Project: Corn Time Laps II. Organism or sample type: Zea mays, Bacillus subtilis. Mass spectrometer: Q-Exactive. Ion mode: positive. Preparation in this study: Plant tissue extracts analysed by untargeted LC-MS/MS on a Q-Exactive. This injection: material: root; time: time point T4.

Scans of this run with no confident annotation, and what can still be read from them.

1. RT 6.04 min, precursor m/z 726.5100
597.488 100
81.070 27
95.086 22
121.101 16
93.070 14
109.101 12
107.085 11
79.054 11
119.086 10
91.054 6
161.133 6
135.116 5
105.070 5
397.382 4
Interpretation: Tentatively CCC=CCC=CCC=CCCCCCCCC(=O)OC(COC(=O)CCCCCCCC=CCC=CCCCCC)COP(=O)(O)OC or a related isomer (C40H69O8P, [M+NH4]+). Class: Glycerophospholipids.
Fragment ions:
397.382 C29H49+
161.133 C12H17+
135.116 C10H15+
121.101 C9H13+
119.086 C9H11+
109.101 C8H13+
107.085 C8H11+
105.070 C8H9+
95.086 C7H11+
93.070 C7H9+
91.054 C7H7+
81.070 C6H9+
79.054 C6H7+
Structure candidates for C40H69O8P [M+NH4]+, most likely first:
CCC=CCC=CCC=CCCCCCCCC(=O)OC(COC(=O)CCCCCCCC=CCC=CCCCCC)COP(=O)(O)OC 0.66
CCC=CCC=CCC=CCCCCCCCCCC(=O)OC(COC(=O)CCCCCCCC=CCC=CCCC)COP(=O)(O)OC 0.04
other 0.30

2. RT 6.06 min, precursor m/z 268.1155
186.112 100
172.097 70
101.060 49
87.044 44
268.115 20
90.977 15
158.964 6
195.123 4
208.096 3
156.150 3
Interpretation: Likely formula C11H19NO5 ([M+Na]+, ion C11H19NNaO5+). Another ion of the same compound would help confirm this.
Fragment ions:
268.115 C11H19NNaO5+ (precursor)
186.112 C9H16NO3+
172.097 C8H14NO3+
101.060 C5H9O2+
87.044 C4H7O2+

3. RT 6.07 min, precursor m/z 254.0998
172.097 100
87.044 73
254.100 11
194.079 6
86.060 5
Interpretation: [M+Na]+ of C10H17NO5; best candidate, uncertain: 2-[acetyl(2-acetyloxyethyl)amino]ethyl acetate, CC(=O)OCCN(CCOC(C)=O)C(C)=O. Class: Carboxylic acids and derivatives.
Fragment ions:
254.100 C10H17NNaO5+ (precursor)
194.079 C8H13NNaO3+
172.097 C8H14NO3+
87.044 C4H7O2+
86.060 C4H8NO+
Structure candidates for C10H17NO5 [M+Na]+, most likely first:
2-[acetyl(2-acetyloxyethyl)amino]ethyl acetate, CC(=O)OCCN(CCOC(C)=O)C(C)=O 0.65
other 0.35

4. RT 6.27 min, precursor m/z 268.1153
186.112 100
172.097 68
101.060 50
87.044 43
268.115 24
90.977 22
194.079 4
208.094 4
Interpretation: Best ion formula, uncertain: C11H19NNaO5+. Another ion of the same compound would help confirm this.
Fragment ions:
268.115 C11H19NNaO5+ (precursor)
186.112 C9H16NO3+
172.097 C8H14NO3+
101.060 C5H9O2+
87.044 C4H7O2+

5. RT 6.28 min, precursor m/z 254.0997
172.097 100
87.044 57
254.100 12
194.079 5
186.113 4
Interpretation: [M+Na]+ of C10H17NO5; best candidate, uncertain: 2-[acetyl(2-acetyloxyethyl)amino]ethyl acetate, CC(=O)OCCN(CCOC(C)=O)C(C)=O.
Fragment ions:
254.100 C10H17NNaO5+ (precursor)
194.079 C8H13NNaO3+
186.113 C9H16NO3+
172.097 C8H14NO3+
87.044 C4H7O2+
Structure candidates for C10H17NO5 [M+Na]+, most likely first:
2-[acetyl(2-acetyloxyethyl)amino]ethyl acetate, CC(=O)OCCN(CCOC(C)=O)C(C)=O 0.65
other 0.35

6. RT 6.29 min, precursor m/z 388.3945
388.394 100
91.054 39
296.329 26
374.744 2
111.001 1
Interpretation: Tentatively N-Benzyldimethylstearyl ammonium, CCCCCCCCCCCCCCCCCC[N+](C)(C)Cc1ccccc1 or a related isomer (C27H50N, [M]+). Class: Benzene and substituted derivatives.
Fragment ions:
388.394 C27H50N+ (precursor)
296.329 C20H42N+
91.054 C7H7+
Structure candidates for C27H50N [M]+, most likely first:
N-Benzyldimethylstearyl ammonium, CCCCCCCCCCCCCCCCCC[N+](C)(C)Cc1ccccc1 0.60
benzyl-methyl-octyl-undecylazanium, CCCCCCCCCCC[N+](C)(CCCCCCCC)Cc1ccccc1 0.04
benzyl-dimethyl-(16-methylheptadecyl)azanium, CC(C)CCCCCCCCCCCCCCC[N+](C)(C)Cc1ccccc1 0.04
benzyl-dimethyl-(2-methylheptadecyl)azanium, CCCCCCCCCCCCCCCC(C)C[N+](C)(C)Cc1ccccc1 0.04
benzyl-dimethyl-octadecan-3-ylazanium, CCCCCCCCCCCCCCCC(CC)[N+](C)(C)Cc1ccccc1 0.04
other 0.24

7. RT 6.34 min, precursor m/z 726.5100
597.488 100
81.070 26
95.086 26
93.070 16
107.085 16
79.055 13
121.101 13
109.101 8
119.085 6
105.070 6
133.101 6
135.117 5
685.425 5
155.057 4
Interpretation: Likely formula C40H69O8P ([M+NH4]+, ion C40H73NO8P+).
Fragment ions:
135.117 C10H15+
133.101 C10H13+
121.101 C9H13+
119.085 C9H11+
109.101 C8H13+
107.085 C8H11+
105.070 C8H9+
95.086 C7H11+
93.070 C7H9+
81.070 C6H9+
79.055 C6H7+

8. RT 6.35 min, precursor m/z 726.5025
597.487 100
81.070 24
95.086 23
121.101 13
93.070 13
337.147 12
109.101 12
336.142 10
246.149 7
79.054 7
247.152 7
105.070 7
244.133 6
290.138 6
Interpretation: Tentatively CCC=CCC=CCC=CCCCCCCCC(=O)OC(COC(=O)CCCCCCCC=CCC=CCCCCC)COP(=O)(O)OC or a related isomer (C40H69O8P, [M+NH4]+). Class: Glycerophospholipids.
Fragment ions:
246.149 C15H20NO2+
244.133 C15H18NO2+
121.101 C9H13+
109.101 C8H13+
105.070 C8H9+
95.086 C7H11+
93.070 C7H9+
81.070 C6H9+
79.054 C6H7+
Structure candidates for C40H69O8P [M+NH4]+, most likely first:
CCC=CCC=CCC=CCCCCCCCC(=O)OC(COC(=O)CCCCCCCC=CCC=CCCCCC)COP(=O)(O)OC 0.63
CCC=CCC=CCC=CCCCCCCCCCC(=O)OC(COC(=O)CCCCCCCC=CCC=CCCC)COP(=O)(O)OC 0.04
other 0.33

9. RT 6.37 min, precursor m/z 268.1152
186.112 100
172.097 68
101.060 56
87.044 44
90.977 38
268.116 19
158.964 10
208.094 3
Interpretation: Likely formula C11H19NO5 ([M+Na]+, ion C11H19NNaO5+). Another ion of the same compound would help confirm this.
Fragment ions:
268.116 C11H19NNaO5+ (precursor)
186.112 C9H16NO3+
172.097 C8H14NO3+
101.060 C5H9O2+
87.044 C4H7O2+

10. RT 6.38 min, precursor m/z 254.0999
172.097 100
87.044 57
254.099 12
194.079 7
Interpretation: [M+Na]+ of C10H17NO5; best candidate, uncertain: 2-[acetyl(2-acetyloxyethyl)amino]ethyl acetate, CC(=O)OCCN(CCOC(C)=O)C(C)=O. Class: Carboxylic acids and derivatives.
Fragment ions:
254.099 C10H17NNaO5+ (precursor)
194.079 C8H13NNaO3+
172.097 C8H14NO3+
87.044 C4H7O2+
Structure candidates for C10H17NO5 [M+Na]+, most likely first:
2-[acetyl(2-acetyloxyethyl)amino]ethyl acetate, CC(=O)OCCN(CCOC(C)=O)C(C)=O 0.65
other 0.35

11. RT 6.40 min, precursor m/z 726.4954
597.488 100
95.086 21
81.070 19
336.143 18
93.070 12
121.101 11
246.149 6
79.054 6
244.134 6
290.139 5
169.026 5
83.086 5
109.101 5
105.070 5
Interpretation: Formula candidates: C43H68NO8+ 0.34. Low-mass fragments fit 121.101 C9H13+, 95.086 C7H11+, 93.070 C7H9+, 81.070 C6H9+, 79.054 C6H7+.

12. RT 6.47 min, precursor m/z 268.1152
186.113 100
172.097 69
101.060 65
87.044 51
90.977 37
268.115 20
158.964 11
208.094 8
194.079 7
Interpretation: Likely formula C11H19NO5 ([M+Na]+, ion C11H19NNaO5+). Another ion of the same compound would help confirm this.
Fragment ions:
268.115 C11H19NNaO5+ (precursor)
208.094 C9H15NNaO3+
194.079 C8H13NNaO3+
186.113 C9H16NO3+
172.097 C8H14NO3+
101.060 C5H9O2+
87.044 C4H7O2+

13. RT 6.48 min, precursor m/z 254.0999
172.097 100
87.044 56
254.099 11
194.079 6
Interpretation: [M+Na]+ of C10H17NO5; best candidate, uncertain: 2-[acetyl(2-acetyloxyethyl)amino]ethyl acetate, CC(=O)OCCN(CCOC(C)=O)C(C)=O. Class: Carboxylic acids and derivatives.
Fragment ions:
254.099 C10H17NNaO5+ (precursor)
194.079 C8H13NNaO3+
172.097 C8H14NO3+
87.044 C4H7O2+
Structure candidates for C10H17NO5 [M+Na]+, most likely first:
2-[acetyl(2-acetyloxyethyl)amino]ethyl acetate, CC(=O)OCCN(CCOC(C)=O)C(C)=O 0.65
other 0.35

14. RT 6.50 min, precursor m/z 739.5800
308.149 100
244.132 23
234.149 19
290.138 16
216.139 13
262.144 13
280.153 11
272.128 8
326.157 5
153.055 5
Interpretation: Formula candidates: C42H79N2O8+ 0.12.

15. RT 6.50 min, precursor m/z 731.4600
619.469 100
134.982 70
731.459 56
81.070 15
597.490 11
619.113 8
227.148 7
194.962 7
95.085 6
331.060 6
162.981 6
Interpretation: Likely formula C40H69O8P ([M+Na]+, ion C40H69NaO8P+). Class: Glycerophospholipids.
Fragment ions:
731.459 C40H69NaO8P+ (precursor)
597.490 C39H65O4+
134.982 CH5NaO4P+
95.085 C7H11+
81.070 C6H9+
Structure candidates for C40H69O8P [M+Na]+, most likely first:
CCC=CCC=CCC=CCCCCCCCC(=O)OC(COC(=O)CCCCCCCC=CCC=CCCCCC)COP(=O)(O)OC 0.30
CCC=CCC=CCC=CCCCCCCCCCC(=O)OC(COC(=O)CCCCCCCC=CCC=CCCC)COP(=O)(O)OC 0.07
other 0.63

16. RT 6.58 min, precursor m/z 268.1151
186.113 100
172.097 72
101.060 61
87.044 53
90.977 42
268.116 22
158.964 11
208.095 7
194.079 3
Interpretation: Best ion formula, uncertain: C11H19NNaO5+. Another ion of the same compound would help confirm this.
Fragment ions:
268.116 C11H19NNaO5+ (precursor)
208.095 C9H15NNaO3+
186.113 C9H16NO3+
172.097 C8H14NO3+
101.060 C5H9O2+
87.044 C4H7O2+

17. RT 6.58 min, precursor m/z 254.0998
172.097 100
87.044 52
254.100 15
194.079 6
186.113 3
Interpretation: [M+Na]+ of C10H17NO5; best candidate, uncertain: 2-[acetyl(2-acetyloxyethyl)amino]ethyl acetate, CC(=O)OCCN(CCOC(C)=O)C(C)=O. Class: Carboxylic acids and derivatives.
Fragment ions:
254.100 C10H17NNaO5+ (precursor)
194.079 C8H13NNaO3+
172.097 C8H14NO3+
87.044 C4H7O2+
Structure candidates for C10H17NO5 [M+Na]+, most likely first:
2-[acetyl(2-acetyloxyethyl)amino]ethyl acetate, CC(=O)OCCN(CCOC(C)=O)C(C)=O 0.65
other 0.35

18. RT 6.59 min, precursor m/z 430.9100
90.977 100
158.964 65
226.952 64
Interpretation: Likely inorganic or metal-containing ion.

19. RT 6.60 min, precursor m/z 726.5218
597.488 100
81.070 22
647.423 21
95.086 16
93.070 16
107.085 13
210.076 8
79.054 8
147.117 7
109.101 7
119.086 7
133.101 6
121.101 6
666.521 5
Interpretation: Low-mass fragments fit 147.117 C11H15+, 133.101 C10H13+, 121.101 C9H13+, 119.086 C9H11+, 109.101 C8H13+, 107.085 C8H11+, 95.086 C7H11+, 93.070 C7H9+, 81.070 C6H9+, 79.054 C6H7+.

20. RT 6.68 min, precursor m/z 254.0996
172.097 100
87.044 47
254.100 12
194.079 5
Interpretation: [M+Na]+ of C10H17NO5; best candidate, uncertain: 2-[acetyl(2-acetyloxyethyl)amino]ethyl acetate, CC(=O)OCCN(CCOC(C)=O)C(C)=O. Class: Carboxylic acids and derivatives.
Fragment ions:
254.100 C10H17NNaO5+ (precursor)
194.079 C8H13NNaO3+
172.097 C8H14NO3+
87.044 C4H7O2+
Structure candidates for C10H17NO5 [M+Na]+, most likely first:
2-[acetyl(2-acetyloxyethyl)amino]ethyl acetate, CC(=O)OCCN(CCOC(C)=O)C(C)=O 0.65
other 0.35

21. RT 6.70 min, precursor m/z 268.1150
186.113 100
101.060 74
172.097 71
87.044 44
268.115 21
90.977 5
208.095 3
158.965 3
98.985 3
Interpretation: Likely formula C11H19NO5 ([M+Na]+, ion C11H19NNaO5+). Another ion of the same compound would help confirm this.
Fragment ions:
268.115 C11H19NNaO5+ (precursor)
186.113 C9H16NO3+
172.097 C8H14NO3+
101.060 C5H9O2+
87.044 C4H7O2+

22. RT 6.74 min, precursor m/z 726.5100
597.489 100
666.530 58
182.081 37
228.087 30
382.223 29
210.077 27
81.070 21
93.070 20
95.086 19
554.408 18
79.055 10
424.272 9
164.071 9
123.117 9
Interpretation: Best ion formula, uncertain: C40H73NO8P+. This scan alone may not settle the call.
Fragment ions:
228.087 C10H14NO5+
210.077 C10H12NO4+
182.081 C9H12NO3+
164.071 C9H10NO2+
123.117 C9H15+
95.086 C7H11+
93.070 C7H9+
81.070 C6H9+
79.055 C6H7+

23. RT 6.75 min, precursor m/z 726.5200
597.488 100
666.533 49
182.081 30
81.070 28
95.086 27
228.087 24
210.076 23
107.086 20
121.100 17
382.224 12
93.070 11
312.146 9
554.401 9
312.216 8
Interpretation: Low-mass fragments fit 121.100 C9H13+, 107.086 C8H11+, 95.086 C7H11+, 93.070 C7H9+, 81.070 C6H9+.

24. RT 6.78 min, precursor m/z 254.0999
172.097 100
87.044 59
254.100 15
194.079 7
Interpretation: [M+Na]+ of C10H17NO5; best candidate, uncertain: 2-[acetyl(2-acetyloxyethyl)amino]ethyl acetate, CC(=O)OCCN(CCOC(C)=O)C(C)=O. Class: Carboxylic acids and derivatives.
Fragment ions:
254.100 C10H17NNaO5+ (precursor)
194.079 C8H13NNaO3+
172.097 C8H14NO3+
87.044 C4H7O2+
Structure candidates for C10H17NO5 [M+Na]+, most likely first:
2-[acetyl(2-acetyloxyethyl)amino]ethyl acetate, CC(=O)OCCN(CCOC(C)=O)C(C)=O 0.65
other 0.35

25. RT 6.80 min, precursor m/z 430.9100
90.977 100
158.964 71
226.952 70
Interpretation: Likely inorganic or metal-containing ion.

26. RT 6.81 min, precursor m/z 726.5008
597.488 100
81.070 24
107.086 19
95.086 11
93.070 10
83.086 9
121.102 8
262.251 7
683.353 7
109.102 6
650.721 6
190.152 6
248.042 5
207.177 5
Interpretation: Likely formula C40H69O8P ([M+NH4]+, ion C40H73NO8P+).
Fragment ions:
262.251 C18H32N+
121.102 C9H13+
109.102 C8H13+
107.086 C8H11+
95.086 C7H11+
93.070 C7H9+
83.086 C6H11+
81.070 C6H9+

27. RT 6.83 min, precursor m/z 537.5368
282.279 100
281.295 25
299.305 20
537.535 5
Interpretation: Likely N-[2-(hexadecanoylamino)ethyl]hexadecanamide, CCCCCCCCCCCCCCCC(=O)NCCNC(=O)CCCCCCCCCCCCCCC or a close isomer (C34H68N2O2, [M+H]+). Class: Fatty Acyls.
Fragment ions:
537.535 C34H69N2O2+ (precursor)
299.305 C18H39N2O+
282.279 C18H36NO+
281.295 C18H37N2+
Structure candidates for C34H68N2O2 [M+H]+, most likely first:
N-[2-(hexadecanoylamino)ethyl]hexadecanamide, CCCCCCCCCCCCCCCC(=O)NCCNC(=O)CCCCCCCCCCCCCCC 0.73
2-hexyl-N-[2-(2-hexyldecanoylamino)ethyl]decanamide, CCCCCCCCC(CCCCCC)C(=O)NCCNC(=O)C(CCCCCC)CCCCCCCC 0.04
other 0.23

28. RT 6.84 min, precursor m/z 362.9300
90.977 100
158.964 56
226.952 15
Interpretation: Likely salt cluster ion: C2H9O10SNa6+.

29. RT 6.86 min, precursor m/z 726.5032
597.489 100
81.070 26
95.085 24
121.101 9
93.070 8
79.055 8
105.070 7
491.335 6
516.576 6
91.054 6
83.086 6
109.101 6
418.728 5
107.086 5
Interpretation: Tentatively CCC=CCC=CCC=CCCCCCCCC(=O)OC(COC(=O)CCCCCCCC=CCC=CCCCCC)COP(=O)(O)OC or a related isomer (C40H69O8P, [M+NH4]+). Class: Glycerophospholipids.
Fragment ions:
121.101 C9H13+
109.101 C8H13+
107.086 C8H11+
105.070 C8H9+
95.085 C7H11+
93.070 C7H9+
91.054 C7H7+
83.086 C6H11+
81.070 C6H9+
79.055 C6H7+
Structure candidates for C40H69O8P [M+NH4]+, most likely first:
CCC=CCC=CCC=CCCCCCCCC(=O)OC(COC(=O)CCCCCCCC=CCC=CCCCCC)COP(=O)(O)OC 0.63
CCC=CCC=CCC=CCCCCCCCCCC(=O)OC(COC(=O)CCCCCCCC=CCC=CCCC)COP(=O)(O)OC 0.04
other 0.33
